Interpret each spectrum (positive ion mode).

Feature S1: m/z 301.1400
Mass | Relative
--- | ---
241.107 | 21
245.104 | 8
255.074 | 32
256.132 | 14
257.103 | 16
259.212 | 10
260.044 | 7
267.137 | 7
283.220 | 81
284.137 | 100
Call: The ion is C16H22NaO4+. This ion alone may not settle the call. RT = 3.1 min

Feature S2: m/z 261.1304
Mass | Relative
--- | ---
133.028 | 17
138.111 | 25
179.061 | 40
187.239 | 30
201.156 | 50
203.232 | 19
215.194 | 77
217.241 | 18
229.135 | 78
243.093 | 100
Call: The ion is C10H22NaO6+. This ion alone may not settle the call. RT = 2.5 min

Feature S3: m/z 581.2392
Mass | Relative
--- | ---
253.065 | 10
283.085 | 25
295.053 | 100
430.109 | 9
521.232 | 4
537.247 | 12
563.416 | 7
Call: Best ion formula, uncertain: C33H33N4O6+. A better scan would help confirm this. (p = 0.73). RT = 3.2 min.
Peaks:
283.085 = C19H11N2O+
537.247 = C32H33N4O4+

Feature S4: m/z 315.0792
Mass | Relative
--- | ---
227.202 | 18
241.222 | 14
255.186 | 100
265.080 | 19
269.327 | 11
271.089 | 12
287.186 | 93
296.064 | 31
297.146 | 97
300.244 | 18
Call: Best ion formula, uncertain: C10H16N2NaO8+. This ion alone may not settle the call. RT = 2.3 min

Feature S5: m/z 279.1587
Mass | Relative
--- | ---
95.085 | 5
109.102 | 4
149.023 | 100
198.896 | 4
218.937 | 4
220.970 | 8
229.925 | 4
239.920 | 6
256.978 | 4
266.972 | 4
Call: C16H23O4+; most likely C16H22O4 as [M+H]+. No structure assigned. Likely class: Benzene and substituted derivatives. (p = 0.89). RT = 1.4 min.
Chance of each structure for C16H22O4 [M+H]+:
Dibutyl phthalate, CCCCOC(=O)c1ccccc1C(=O)OCCCC (0.30)
Diisobutyl phthalate, CC(C)COC(=O)c1ccccc1C(=O)OCC(C)C (0.08)
MEHP, CCCCC(CC)COC(=O)c1ccccc1C(=O)O (0.05)
Octyl hydrogen phthalate, CCCCCCCCOC(=O)c1ccccc1C(=O)O (0.05)
something else (0.52)
Peaks:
95.085 = C7H11+
109.102 = C8H13+
149.023 = C8H5O3+

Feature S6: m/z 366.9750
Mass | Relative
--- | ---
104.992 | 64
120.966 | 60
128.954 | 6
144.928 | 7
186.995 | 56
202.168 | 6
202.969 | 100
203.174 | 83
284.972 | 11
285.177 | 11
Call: Reads as salt cluster ion (C8H12O8Na4K+). (p = 0.72). RT = 2.6 min

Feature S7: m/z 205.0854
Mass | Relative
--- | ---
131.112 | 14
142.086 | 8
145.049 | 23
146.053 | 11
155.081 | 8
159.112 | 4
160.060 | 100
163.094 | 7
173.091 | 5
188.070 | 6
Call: The ion is C12H13O3+. A better scan would help confirm this. RT = 2.4 min

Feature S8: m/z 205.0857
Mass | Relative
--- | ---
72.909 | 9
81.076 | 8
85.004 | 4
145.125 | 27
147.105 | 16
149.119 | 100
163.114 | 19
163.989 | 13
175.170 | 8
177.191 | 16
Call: Likely inorganic or metal-containing ion. A better scan would help confirm this. (p = 0.78). RT = 1.7 min

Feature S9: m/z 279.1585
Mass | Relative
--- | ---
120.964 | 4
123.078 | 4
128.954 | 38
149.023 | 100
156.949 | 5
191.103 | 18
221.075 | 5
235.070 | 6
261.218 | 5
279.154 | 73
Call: C16H23O4+; most likely C16H22O4 as [M+H]+. No structure assigned. Likely class: Benzene and substituted derivatives. A better scan would help confirm this. (p = 0.90). RT = 2.6 min.
Chance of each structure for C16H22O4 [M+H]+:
Dibutyl phthalate, CCCCOC(=O)c1ccccc1C(=O)OCCCC (0.29)
Diisobutyl phthalate, CC(C)COC(=O)c1ccccc1C(=O)OCC(C)C (0.09)
MEHP, CCCCC(CC)COC(=O)c1ccccc1C(=O)O (0.06)
Octyl hydrogen phthalate, CCCCCCCCOC(=O)c1ccccc1C(=O)O (0.04)
something else (0.52)
Peaks:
149.023 = C8H5O3+

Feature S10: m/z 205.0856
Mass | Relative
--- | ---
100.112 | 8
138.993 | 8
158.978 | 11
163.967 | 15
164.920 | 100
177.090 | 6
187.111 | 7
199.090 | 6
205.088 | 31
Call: Best ion formula, uncertain: C12H13O3+. A better scan would help confirm this. RT = 0.7 min

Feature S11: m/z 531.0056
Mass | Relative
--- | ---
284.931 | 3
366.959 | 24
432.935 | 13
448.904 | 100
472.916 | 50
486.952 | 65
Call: Likely inorganic or metal-containing ion. (p = 0.80). RT = 2.7 min

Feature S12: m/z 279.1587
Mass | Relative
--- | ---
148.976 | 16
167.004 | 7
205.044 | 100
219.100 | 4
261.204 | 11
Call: Best ion formula, uncertain: C16H23O4+. A better scan would help confirm this. Much of the strong signal is not assigned to this ion. RT = 0.7 min

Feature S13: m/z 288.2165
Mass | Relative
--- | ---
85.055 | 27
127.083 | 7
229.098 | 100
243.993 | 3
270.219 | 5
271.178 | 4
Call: Best ion formula, uncertain: C15H30NO4+. A better scan would help confirm this. Much of the strong signal is not assigned to this ion. RT = 2.9 min

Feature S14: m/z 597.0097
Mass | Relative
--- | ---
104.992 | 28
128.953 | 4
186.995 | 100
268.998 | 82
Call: Reads as salt cluster ion (C14H21O14Na8+). (p = 0.94). RT = 2.6 min

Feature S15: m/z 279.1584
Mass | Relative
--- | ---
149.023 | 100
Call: [M+H]+ of C16H22O4; a weak lead is Dibutyl phthalate, CCCCOC(=O)c1ccccc1C(=O)OCCCC or something close to it. Likely class: Benzene and substituted derivatives. (p = 0.52). RT = 3.0 min.
Chance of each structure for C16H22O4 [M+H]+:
Dibutyl phthalate, CCCCOC(=O)c1ccccc1C(=O)OCCCC (0.52)
Diisobutyl phthalate, CC(C)COC(=O)c1ccccc1C(=O)OCC(C)C (0.07)
MEHP, CCCCC(CC)COC(=O)c1ccccc1C(=O)O (0.05)
something else (0.36)
Peaks:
149.023 = C8H5O3+

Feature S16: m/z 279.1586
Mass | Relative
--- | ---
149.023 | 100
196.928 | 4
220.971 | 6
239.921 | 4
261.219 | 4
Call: C16H23O4+; most likely C16H22O4 as [M+H]+. No structure assigned. Likely class: Benzene and substituted derivatives. (p = 0.89). RT = 2.0 min.
Chance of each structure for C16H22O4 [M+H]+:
Dibutyl phthalate, CCCCOC(=O)c1ccccc1C(=O)OCCCC (0.30)
Diisobutyl phthalate, CC(C)COC(=O)c1ccccc1C(=O)OCC(C)C (0.08)
MEHP, CCCCC(CC)COC(=O)c1ccccc1C(=O)O (0.05)
Octyl hydrogen phthalate, CCCCCCCCOC(=O)c1ccccc1C(=O)O (0.05)
something else (0.52)
Peaks:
149.023 = C8H5O3+

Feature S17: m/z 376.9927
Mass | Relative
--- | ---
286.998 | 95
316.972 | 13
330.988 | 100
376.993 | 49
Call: Mass differences fit CH2O2 to 330.988, C2H4O2 to 316.972. RT = 2.1 min

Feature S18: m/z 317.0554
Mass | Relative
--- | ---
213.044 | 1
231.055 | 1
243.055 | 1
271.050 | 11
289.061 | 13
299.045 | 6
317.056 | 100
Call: Mass differences fit H2O to 299.045, CO to 289.061, CH2O2 to 271.050. Formula candidates: C13H14N2NaO4S+ 0.55. If right, neutral C13H14N2O4S, [M+Na]+. If C13H14N2NaO4S+: fragments: 299.045 C13H12N2NaO3S+, 289.061 C12H14N2NaO3S+, 271.050 C12H12N2NaO2S+, 243.055 C11H12N2NaOS+, 231.055 C10H12N2NaOS+. RT = 2.2 min

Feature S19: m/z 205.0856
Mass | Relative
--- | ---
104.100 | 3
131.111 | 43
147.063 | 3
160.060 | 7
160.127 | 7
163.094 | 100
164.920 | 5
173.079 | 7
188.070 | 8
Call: Best ion formula, uncertain: C12H13O3+. A better scan would help confirm this. Much of the strong signal is not assigned to this ion. RT = 2.8 min

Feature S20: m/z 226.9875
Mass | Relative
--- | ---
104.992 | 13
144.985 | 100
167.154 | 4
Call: Reads as salt cluster ion (C4H7O5Na4+). (p = 0.97). RT = 2.7 min

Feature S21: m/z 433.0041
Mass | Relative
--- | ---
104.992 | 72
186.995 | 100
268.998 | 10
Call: Reads as salt cluster ion (C10H15O10Na6+). (p = 0.87). RT = 2.5 min

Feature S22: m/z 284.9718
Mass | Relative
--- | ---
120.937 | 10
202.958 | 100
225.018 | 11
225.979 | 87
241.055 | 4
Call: Likely inorganic or metal-containing ion. (p = 0.65). RT = 2.6 min

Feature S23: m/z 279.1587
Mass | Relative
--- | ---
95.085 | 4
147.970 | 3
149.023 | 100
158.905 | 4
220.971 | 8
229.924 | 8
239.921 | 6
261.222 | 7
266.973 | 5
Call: C16H23O4+; most likely C16H22O4 as [M+H]+. No structure assigned. Likely class: Benzene and substituted derivatives. A better scan would help confirm this. (p = 0.90). RT = 1.0 min.
Chance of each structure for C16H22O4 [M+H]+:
Dibutyl phthalate, CCCCOC(=O)c1ccccc1C(=O)OCCCC (0.29)
Diisobutyl phthalate, CC(C)COC(=O)c1ccccc1C(=O)OCC(C)C (0.09)
MEHP, CCCCC(CC)COC(=O)c1ccccc1C(=O)O (0.06)
Octyl hydrogen phthalate, CCCCCCCCOC(=O)c1ccccc1C(=O)O (0.04)
something else (0.52)
Peaks:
95.085 = C7H11+
149.023 = C8H5O3+

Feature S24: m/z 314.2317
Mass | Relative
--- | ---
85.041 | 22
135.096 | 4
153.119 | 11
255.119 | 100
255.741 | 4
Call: Best ion formula, uncertain: C17H32NO4+. A better scan would help confirm this. Much of the strong signal is not assigned to this ion. RT = 3.1 min

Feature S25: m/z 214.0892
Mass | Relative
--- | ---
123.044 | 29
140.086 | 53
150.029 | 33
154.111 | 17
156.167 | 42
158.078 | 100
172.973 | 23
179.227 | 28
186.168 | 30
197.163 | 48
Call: Best ion formula, uncertain: C10H16NO2S+. A better scan would help confirm this. RT = 1.9 min

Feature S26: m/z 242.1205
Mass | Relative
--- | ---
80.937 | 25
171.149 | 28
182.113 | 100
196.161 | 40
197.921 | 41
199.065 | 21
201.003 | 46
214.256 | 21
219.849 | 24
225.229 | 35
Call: Best ion formula, uncertain: C12H20NO2S+. A better scan would help confirm this. Much of the strong signal is not assigned to this ion. RT = 1.4 min

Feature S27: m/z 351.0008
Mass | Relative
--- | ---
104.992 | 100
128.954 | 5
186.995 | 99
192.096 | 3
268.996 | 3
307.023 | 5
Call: Reads as salt cluster ion (C8H12O8Na5+). (p = 0.97). RT = 2.7 min

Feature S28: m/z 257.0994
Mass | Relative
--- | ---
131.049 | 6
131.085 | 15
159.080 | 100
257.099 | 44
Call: Best ion formula, uncertain: C16H17OS+. (p = 0.65). RT = 2.9 min.
Peaks:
131.049 = C9H7O+
131.085 = C10H11+
159.080 = C11H11O+
257.099 = precursor

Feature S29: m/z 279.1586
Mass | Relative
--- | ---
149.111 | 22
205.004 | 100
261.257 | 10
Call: Best ion formula, uncertain: C16H23O4+. A better scan would help confirm this. Much of the strong signal is not assigned to this ion. RT = 0.3 min

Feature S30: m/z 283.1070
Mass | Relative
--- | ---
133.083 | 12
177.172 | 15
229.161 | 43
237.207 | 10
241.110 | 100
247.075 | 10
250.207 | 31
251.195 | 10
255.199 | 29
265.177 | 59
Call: Best ion formula, uncertain: C16H15N2O3+. A better scan would help confirm this. Much of the strong signal is not assigned to this ion. RT = 3.1 min

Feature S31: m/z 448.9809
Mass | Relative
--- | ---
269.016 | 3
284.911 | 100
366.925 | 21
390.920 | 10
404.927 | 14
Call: Likely inorganic or metal-containing ion. (p = 0.65). RT = 2.7 min

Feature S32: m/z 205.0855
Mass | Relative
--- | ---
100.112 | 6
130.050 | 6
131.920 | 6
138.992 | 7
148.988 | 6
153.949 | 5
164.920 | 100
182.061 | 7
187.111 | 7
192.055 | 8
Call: Likely inorganic or metal-containing ion. A better scan would help confirm this. (p = 0.78). RT = 0.2 min

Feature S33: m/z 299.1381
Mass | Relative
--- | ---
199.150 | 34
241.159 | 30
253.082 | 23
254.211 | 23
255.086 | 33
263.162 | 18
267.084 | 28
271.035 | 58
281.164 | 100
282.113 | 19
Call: Mass differences fit NH3 to 282.113, HCl to 263.162. RT = 2.4 min

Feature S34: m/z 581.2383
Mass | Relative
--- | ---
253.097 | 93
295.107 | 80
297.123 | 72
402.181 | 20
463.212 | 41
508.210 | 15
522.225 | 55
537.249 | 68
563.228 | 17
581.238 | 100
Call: C33H33N4O6+; most likely C33H32N4O6 as [M+H]+. No structure assigned. Likely class: Tetrapyrroles and derivatives. (p = 0.75). RT = 2.4 min.
Peaks:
253.097 = C15H13N2O2+
295.107 = C17H15N2O3+
297.123 = C17H17N2O3+
402.181 = C24H24N3O3+
508.210 = C32H30NO5+
537.249 = C32H33N4O4+
563.228 = C33H31N4O5+
581.238 = precursor

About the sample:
Organism or sample type: Homo sapiens
MS platform: LTQ Velos ETD
Method: LC-MS/MS lipidomics positive mode
Clinical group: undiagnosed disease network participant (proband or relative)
Material: blood plasma
Project: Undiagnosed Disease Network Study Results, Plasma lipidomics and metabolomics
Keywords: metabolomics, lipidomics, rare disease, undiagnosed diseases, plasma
